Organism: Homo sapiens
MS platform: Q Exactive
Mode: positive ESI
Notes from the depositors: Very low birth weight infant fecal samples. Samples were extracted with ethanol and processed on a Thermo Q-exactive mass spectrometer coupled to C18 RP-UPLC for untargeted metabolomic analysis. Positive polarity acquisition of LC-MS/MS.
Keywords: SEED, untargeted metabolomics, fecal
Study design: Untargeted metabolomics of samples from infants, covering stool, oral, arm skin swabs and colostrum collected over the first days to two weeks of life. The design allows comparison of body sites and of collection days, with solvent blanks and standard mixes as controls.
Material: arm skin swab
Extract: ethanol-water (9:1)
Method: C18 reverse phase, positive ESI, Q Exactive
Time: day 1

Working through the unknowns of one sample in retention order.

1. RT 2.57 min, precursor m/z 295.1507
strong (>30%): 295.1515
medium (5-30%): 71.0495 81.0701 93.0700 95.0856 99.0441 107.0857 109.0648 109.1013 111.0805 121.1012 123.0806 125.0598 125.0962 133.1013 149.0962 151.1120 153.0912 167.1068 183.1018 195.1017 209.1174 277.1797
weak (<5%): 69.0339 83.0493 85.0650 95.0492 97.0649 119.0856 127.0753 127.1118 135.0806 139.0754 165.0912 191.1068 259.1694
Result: Best ion formula, uncertain: C14H24NaO5+. Another ion of the same compound would help confirm this.
Peaks:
  69.0339 C4H5O+
  71.0495 C4H7O+
  81.0701 C6H9+
  83.0493 C5H7O+
  85.0650 C5H9O+
  93.0700 C7H9+
  95.0492 C6H7O+
  95.0856 C7H11+
  97.0649 C6H9O+
  99.0441 C5H7O2+
  107.0857 C8H11+
  109.0648 C7H9O+
  109.1013 C8H13+
  111.0805 C7H11O+
  119.0856 C9H11+
  125.0598 C7H9O2+
  127.0753 C7H11O2+
  127.1118 C8H15O+
  133.1013 C10H13+
  135.0806 C9H11O+
  139.0754 C8H11O2+
  149.0962 C10H13O+
  151.1120 C10H15O+
  153.0912 C9H13O2+
  165.0912 C10H13O2+
  167.1068 C10H15O2+
  183.1018 C10H15O3+
  191.1068 C12H15O2+
  195.1017 C11H15O3+
  209.1174 C12H17O3+ (loss of C2H7NaO2)
  295.1515 C14H24NaO5+ precursor

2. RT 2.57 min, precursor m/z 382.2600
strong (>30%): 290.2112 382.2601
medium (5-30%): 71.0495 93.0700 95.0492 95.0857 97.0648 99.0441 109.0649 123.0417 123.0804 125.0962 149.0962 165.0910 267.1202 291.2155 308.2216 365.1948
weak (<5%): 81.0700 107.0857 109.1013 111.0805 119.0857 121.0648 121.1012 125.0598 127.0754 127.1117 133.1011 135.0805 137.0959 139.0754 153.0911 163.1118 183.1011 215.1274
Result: Best ion formula, uncertain: C21H36NO5+.
Peaks:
  71.0495 C4H7O+
  81.0700 C6H9+
  93.0700 C7H9+
  95.0492 C6H7O+
  95.0857 C7H11+
  97.0648 C6H9O+
  99.0441 C5H7O2+
  107.0857 C8H11+
  109.0649 C7H9O+
  109.1013 C8H13+
  111.0805 C7H11O+
  119.0857 C9H11+
  121.0648 C8H9O+
  125.0598 C7H9O2+
  127.0754 C7H11O2+
  127.1117 C8H15O+
  133.1011 C10H13+
  135.0805 C9H11O+
  137.0959 C9H13O+
  139.0754 C8H11O2+
  149.0962 C10H13O+
  153.0911 C9H13O2+
  163.1118 C11H15O+
  165.0910 C10H13O2+
  183.1011 C10H15O3+
  215.1274 C11H19O4+
  290.2112 C18H28NO2+ (loss of C3H8O3)
  308.2216 C18H30NO3+ (loss of C3H6O2)
  382.2601 C21H36NO5+ precursor

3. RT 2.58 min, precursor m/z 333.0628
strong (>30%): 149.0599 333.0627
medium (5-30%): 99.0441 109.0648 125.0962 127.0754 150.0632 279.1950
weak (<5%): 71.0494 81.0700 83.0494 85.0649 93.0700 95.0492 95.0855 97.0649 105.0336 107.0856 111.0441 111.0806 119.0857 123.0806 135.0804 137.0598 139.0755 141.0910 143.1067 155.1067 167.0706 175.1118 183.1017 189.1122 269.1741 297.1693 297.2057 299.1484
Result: Tentatively Sulfadimethoxine, COc1cc(NS(=O)(=O)c2ccc(N)cc2)nc(OC)n1 or a related isomer (C12H14N4O4S, [M+Na]+). Another ion of the same compound would help confirm this.
Peaks:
  71.0494 C4H7O+
  81.0700 C6H9+
  83.0494 C5H7O+
  85.0649 C5H9O+
  93.0700 C7H9+
  95.0492 C6H7O+
  95.0855 C7H11+
  97.0649 C6H9O+
  99.0441 C5H7O2+
  105.0336 C7H5O+
  107.0856 C8H11+
  109.0648 C7H9O+
  111.0441 C6H7O2+
  111.0806 C7H11O+
  119.0857 C9H11+
  127.0754 C7H11O2+
  135.0804 C9H11O+
  137.0598 C8H9O2+
  139.0755 C8H11O2+
  141.0910 C8H13O2+
  149.0599 C9H9O2+
  167.0706 C9H11O3+
  183.1017 C11H14NNa+•
  333.0627 C12H14N4NaO4S+ precursor

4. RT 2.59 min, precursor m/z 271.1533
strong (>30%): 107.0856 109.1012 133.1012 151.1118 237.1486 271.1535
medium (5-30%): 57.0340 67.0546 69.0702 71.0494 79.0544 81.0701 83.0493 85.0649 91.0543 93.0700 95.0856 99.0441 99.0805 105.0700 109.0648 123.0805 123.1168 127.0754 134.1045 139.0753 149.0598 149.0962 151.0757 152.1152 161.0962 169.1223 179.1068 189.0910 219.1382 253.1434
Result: Best ion formula, uncertain: C14H23O5+. This scan alone may not settle the call.
Peaks:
  57.0340 C3H5O+
  67.0546 C5H7+
  69.0702 C5H9+
  71.0494 C4H7O+
  79.0544 C6H7+
  81.0701 C6H9+
  83.0493 C5H7O+
  85.0649 C5H9O+
  91.0543 C7H7+
  93.0700 C7H9+
  95.0856 C7H11+
  99.0441 C5H7O2+
  99.0805 C6H11O+
  105.0700 C8H9+
  107.0856 C8H11+
  109.0648 C7H9O+
  109.1012 C8H13+
  123.1168 C9H15+
  127.0754 C7H11O2+
  133.1012 C10H13+
  139.0753 C8H11O2+
  149.0598 C9H9O2+
  149.0962 C10H13O+
  151.0757 C9H11O2+
  151.1118 C10H15O+
  161.0962 C11H13O+
  169.1223 C10H17O2+
  179.1068 C11H15O2+ (loss of C3H8O3)
  189.0910 C12H13O2+ (loss of C2H10O3)
  253.1434 C14H21O4+ (loss of H2O)
  271.1535 C14H23O5+ precursor

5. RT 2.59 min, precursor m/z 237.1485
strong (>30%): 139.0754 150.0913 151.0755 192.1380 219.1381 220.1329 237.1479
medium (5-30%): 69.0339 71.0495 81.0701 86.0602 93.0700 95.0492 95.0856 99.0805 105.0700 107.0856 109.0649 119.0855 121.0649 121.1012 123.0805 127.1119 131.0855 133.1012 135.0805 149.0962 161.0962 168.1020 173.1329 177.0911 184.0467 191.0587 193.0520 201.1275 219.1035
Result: Likely formula C14H20O3 ([M+H]+, ion C14H21O3+).
Peaks:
  69.0339 C4H5O+
  71.0495 C4H7O+
  81.0701 C6H9+
  93.0700 C7H9+
  95.0492 C6H7O+
  95.0856 C7H11+
  99.0805 C6H11O+
  105.0700 C8H9+
  107.0856 C8H11+
  109.0649 C7H9O+
  119.0855 C9H11+
  121.0649 C8H9O+
  127.1119 C8H15O+
  131.0855 C10H11+
  133.1012 C10H13+
  135.0805 C9H11O+
  139.0754 C8H11O2+ (loss of C6H10O)
  149.0962 C10H13O+ (loss of C4H8O2)
  151.0755 C9H11O2+ (loss of C5H10O)
  161.0962 C11H13O+ (loss of C3H8O2)
  173.1329 C13H17+ (loss of CH2O2 + H2O)
  177.0911 C11H13O2+ (loss of C3H8O)
  201.1275 C14H17O+ (loss of 2 H2O)
  219.1381 C14H19O2+ (loss of H2O)
  237.1479 C14H21O3+ precursor

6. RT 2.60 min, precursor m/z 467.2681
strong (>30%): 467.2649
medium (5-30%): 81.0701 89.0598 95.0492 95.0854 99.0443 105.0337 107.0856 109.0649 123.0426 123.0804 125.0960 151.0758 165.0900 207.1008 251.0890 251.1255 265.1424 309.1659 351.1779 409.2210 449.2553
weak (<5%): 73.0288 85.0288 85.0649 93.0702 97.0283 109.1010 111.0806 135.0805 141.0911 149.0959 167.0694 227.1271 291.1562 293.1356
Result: Small ions: 109.1010 C8H13+, 107.0856 C8H11+, 95.0854 C7H11+, 93.0702 C7H9+, 89.0598 C4H9O2+, 85.0288 C4H5O2+, 81.0701 C6H9+, 73.0288 C3H5O2+. Commonly read as 89.0598 (polyethylene glycol unit), though other structures fit. Ranked ion formulas (unconfirmed): C23H39N4O4S+ (score 0.21, explains 95%).

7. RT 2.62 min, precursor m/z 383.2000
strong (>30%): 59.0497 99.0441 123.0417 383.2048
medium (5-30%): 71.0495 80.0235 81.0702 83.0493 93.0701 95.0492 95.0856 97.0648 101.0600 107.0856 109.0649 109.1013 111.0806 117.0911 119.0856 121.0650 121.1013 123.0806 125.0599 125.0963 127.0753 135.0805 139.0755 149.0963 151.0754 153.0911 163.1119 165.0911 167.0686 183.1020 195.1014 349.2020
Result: Small ions: 119.0856 C9H11+, 109.1013 C8H13+, 107.0856 C8H11+, 95.0856 C7H11+, 93.0701 C7H9+, 81.0702 C6H9+, 80.0235 C3H2N3+, 71.0495 C4H7O+, 59.0497 C3H7O+.

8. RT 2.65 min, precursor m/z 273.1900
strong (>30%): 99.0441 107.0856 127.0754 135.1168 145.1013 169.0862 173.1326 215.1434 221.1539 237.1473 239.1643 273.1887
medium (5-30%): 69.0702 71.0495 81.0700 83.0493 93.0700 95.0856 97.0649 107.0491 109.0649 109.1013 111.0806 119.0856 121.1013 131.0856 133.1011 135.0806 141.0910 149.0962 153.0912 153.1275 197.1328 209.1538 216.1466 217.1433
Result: Small ions: 109.1013 C8H13+, 95.0856 C7H11+, 81.0700 C6H9+, 71.0495 C4H7O+, 69.0702 C5H9+.

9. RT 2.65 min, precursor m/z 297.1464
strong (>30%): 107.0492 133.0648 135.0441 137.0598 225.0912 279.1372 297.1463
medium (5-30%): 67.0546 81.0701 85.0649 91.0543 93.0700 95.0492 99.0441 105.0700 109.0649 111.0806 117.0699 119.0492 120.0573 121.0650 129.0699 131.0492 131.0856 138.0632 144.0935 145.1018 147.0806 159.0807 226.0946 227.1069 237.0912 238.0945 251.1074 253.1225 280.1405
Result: Losses from the precursor: H2O to 279.1372. Small ions: 145.1018 C11H13+, 131.0856 C10H11+, 129.0699 C10H9+, 117.0699 C9H9+, 105.0700 C8H9+, 93.0700 C7H9+, 91.0543 C7H7+, 81.0701 C6H9+, 67.0546 C5H7+. Commonly read as 91.0543 (benzyl or tropylium), though other structures fit. Ranked ion formulas (unconfirmed): C17H22NaO3+ (score 0.17, explains 91%).

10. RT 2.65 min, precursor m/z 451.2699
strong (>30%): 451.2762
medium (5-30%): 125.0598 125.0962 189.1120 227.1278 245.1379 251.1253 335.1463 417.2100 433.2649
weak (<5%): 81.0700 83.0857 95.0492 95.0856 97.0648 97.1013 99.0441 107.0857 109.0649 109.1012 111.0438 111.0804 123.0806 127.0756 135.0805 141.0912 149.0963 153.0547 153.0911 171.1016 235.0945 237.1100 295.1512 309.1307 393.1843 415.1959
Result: Small ions: 109.1012 C8H13+, 107.0857 C8H11+, 97.1013 C7H13+, 95.0856 C7H11+, 83.0857 C6H11+, 81.0700 C6H9+.

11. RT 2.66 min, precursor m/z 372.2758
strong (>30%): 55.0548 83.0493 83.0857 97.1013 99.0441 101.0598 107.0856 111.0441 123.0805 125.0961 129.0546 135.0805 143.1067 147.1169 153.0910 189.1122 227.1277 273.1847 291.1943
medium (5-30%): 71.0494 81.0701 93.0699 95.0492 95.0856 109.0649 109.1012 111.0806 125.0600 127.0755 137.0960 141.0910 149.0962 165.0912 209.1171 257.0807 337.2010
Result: Likely formula C20H34O5 ([M+NH4]+, ion C20H38NO5+). This scan alone may not settle the call.
Peaks:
  55.0548 C4H7+
  71.0494 C4H7O+
  81.0701 C6H9+
  83.0493 C5H7O+
  83.0857 C6H11+
  93.0699 C7H9+
  95.0492 C6H7O+
  95.0856 C7H11+
  97.1013 C7H13+
  99.0441 C5H7O2+
  101.0598 C5H9O2+
  107.0856 C8H11+
  109.0649 C7H9O+
  109.1012 C8H13+
  111.0441 C6H7O2+
  111.0806 C7H11O+
  125.0600 C7H9O2+
  127.0755 C7H11O2+
  129.0546 C6H9O3+
  135.0805 C9H11O+
  137.0960 C9H13O+
  141.0910 C8H13O2+
  143.1067 C8H15O2+
  147.1169 C11H15+
  149.0962 C10H13O+
  153.0910 C9H13O2+
  165.0912 C10H13O2+
  189.1122 C9H17O4+
  227.1277 C12H19O4+
  273.1847 C18H25O2+ (loss of C2H13NO3)
  291.1943 C18H27O3+ (loss of C2H11NO2)

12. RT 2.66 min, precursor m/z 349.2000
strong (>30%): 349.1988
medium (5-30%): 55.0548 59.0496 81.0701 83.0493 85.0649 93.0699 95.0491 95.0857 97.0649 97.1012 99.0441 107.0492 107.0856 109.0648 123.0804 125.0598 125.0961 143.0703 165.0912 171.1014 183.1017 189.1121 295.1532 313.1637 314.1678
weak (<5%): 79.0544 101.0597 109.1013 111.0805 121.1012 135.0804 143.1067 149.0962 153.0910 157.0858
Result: Likely formula C18H30O5 ([M+Na]+, ion C18H30NaO5+). Another ion of the same compound would help confirm this.
Peaks:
  55.0548 C4H7+
  59.0496 C3H7O+
  79.0544 C6H7+
  81.0701 C6H9+
  83.0493 C5H7O+
  85.0649 C5H9O+
  93.0699 C7H9+
  95.0491 C6H7O+
  95.0857 C7H11+
  97.0649 C6H9O+
  97.1012 C7H13+
  99.0441 C5H7O2+
  101.0597 C5H9O2+
  107.0492 C7H7O+
  107.0856 C8H11+
  109.0648 C7H9O+
  109.1013 C8H13+
  111.0805 C7H11O+
  125.0598 C7H9O2+
  135.0804 C9H11O+
  143.0703 C7H11O3+
  143.1067 C8H15O2+
  149.0962 C10H13O+
  153.0910 C9H13O2+
  157.0858 C8H13O3+
  165.0912 C10H13O2+
  171.1014 C9H15O3+
  183.1017 C10H15O3+
  189.1121 C9H17O4+
  349.1988 C18H30NaO5+ precursor

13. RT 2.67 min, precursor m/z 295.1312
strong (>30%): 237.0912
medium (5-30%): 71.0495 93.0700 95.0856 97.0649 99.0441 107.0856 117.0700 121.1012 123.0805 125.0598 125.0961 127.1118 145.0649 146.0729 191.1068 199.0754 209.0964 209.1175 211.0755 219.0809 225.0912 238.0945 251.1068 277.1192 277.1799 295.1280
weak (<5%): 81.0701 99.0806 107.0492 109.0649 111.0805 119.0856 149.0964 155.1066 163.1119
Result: Likely formula C19H18O3 ([M+H]+, ion C19H19O3+). This scan alone may not settle the call.
Peaks:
  71.0495 C4H7O+
  81.0701 C6H9+
  93.0700 C7H9+
  95.0856 C7H11+
  97.0649 C6H9O+
  99.0441 C5H7O2+
  99.0806 C6H11O+
  107.0492 C7H7O+
  107.0856 C8H11+
  109.0649 C7H9O+
  111.0805 C7H11O+
  117.0700 C9H9+
  119.0856 C9H11+
  125.0598 C7H9O2+
  145.0649 C10H9O+
  146.0729 C10H10O+•
  149.0964 C10H13O+
  163.1119 C11H15O+
  191.1068 C12H15O2+
  199.0754 C13H11O2+ (loss of C6H8O)
  209.0964 C15H13O+ (loss of C4H6O2)
  211.0755 C14H11O2+ (loss of C5H8O)
  219.0809 C16H11O+ (loss of C3H8O2)
  225.0912 C15H13O2+ (loss of C4H6O)
  237.0912 C16H13O2+ (loss of C3H6O)
  251.1068 C17H15O2+ (loss of C2H4O)
Chance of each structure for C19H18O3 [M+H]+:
  O=C1C=CCCc2ccc(O)c(c2)-c2cc(ccc2O)CC1 0.10
  O=C1C=CCCCc2ccc(O)c(c2)-c2cc(ccc2O)C1 0.05
  O=C1C=CCc2ccc(O)c(c2)-c2cc(ccc2O)CCC1 0.03
  none of these 0.82

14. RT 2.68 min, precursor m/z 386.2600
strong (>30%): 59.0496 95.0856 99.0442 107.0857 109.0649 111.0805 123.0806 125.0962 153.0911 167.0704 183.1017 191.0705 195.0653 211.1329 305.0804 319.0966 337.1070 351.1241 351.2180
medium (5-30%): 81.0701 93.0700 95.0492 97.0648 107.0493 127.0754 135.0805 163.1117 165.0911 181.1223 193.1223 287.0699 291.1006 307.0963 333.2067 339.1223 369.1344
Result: Small ions: 107.0857 C8H11+, 95.0856 C7H11+, 93.0700 C7H9+, 81.0701 C6H9+, 59.0496 C3H7O+.

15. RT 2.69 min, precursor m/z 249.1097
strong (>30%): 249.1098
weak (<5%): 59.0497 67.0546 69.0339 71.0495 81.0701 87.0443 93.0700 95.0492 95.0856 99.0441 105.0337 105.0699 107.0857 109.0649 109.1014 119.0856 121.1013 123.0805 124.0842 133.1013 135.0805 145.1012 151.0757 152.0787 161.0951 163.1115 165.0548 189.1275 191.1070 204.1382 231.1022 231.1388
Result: Likely formula C12H18O4 ([M+Na]+, ion C12H18NaO4+).
Peaks:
  59.0497 C3H7O+
  67.0546 C5H7+
  69.0339 C4H5O+
  71.0495 C4H7O+
  81.0701 C6H9+
  87.0443 C4H7O2+
  93.0700 C7H9+
  95.0492 C6H7O+
  95.0856 C7H11+
  99.0441 C5H7O2+
  105.0337 C7H5O+
  105.0699 C8H9+
  107.0857 C8H11+
  109.0649 C7H9O+
  109.1014 C8H13+
  119.0856 C9H11+
  133.1013 C10H13+
  135.0805 C9H11O+
  145.1012 C11H13+
  151.0757 C9H11O2+ (loss of C3H7NaO2)
  161.0951 C11H13O+ (loss of CH5NaO3)
  163.1115 C11H15O+ (loss of CH3NaO3)
  165.0548 C9H9O3+ (loss of C3H9NaO)
  191.1070 C12H15O2+ (loss of H3NaO2)
  249.1098 C12H18NaO4+ precursor

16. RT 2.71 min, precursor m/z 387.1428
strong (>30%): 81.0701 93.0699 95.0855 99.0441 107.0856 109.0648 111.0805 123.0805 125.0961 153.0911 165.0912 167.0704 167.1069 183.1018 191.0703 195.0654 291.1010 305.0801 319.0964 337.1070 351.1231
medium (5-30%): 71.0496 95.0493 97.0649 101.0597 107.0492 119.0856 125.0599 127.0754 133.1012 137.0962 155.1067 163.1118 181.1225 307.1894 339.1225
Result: Best ion formula, uncertain: C21H23O7+.
Peaks:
  71.0496 C4H7O+
  81.0701 C6H9+
  93.0699 C7H9+
  95.0493 C6H7O+
  95.0855 C7H11+
  97.0649 C6H9O+
  99.0441 C5H7O2+
  101.0597 C5H9O2+
  107.0492 C7H7O+
  107.0856 C8H11+
  109.0648 C7H9O+
  111.0805 C7H11O+
  119.0856 C9H11+
  125.0599 C7H9O2+
  127.0754 C7H11O2+
  133.1012 C10H13+
  137.0962 C9H13O+
  153.0911 C9H13O2+
  155.1067 C9H15O2+
  163.1118 C11H15O+
  165.0912 C10H13O2+
  167.0704 C9H11O3+
  167.1069 C10H15O2+
  181.1225 C11H17O2+
  183.1018 C10H15O3+
  191.0703 C11H11O3+
  195.0654 C10H11O4+
  291.1010 C19H15O3+ (loss of C2H8O4)
  305.0801 C19H13O4+ (loss of C2H10O3)
  319.0964 C20H15O4+ (loss of CH8O3)
  337.1070 C20H17O5+ (loss of CH6O2)
  339.1225 C20H19O5+ (loss of CH4O2)
  351.1231 C21H19O5+ (loss of 2 H2O)
